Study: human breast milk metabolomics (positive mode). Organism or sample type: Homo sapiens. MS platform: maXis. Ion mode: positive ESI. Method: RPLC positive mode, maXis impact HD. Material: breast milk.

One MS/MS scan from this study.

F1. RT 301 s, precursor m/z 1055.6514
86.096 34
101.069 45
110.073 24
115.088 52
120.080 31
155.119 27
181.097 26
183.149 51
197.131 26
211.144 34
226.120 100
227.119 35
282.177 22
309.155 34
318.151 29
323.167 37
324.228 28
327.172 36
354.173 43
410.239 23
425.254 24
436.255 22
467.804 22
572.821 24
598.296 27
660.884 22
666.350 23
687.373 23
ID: By mass alone: 115.088 C5H11N2O+, 101.069 C4H9N2O+, 86.096 C5H12N+. Commonly read as 86.096 (leucine or isoleucine immonium), though other structures fit. Formula: undetermined. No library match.
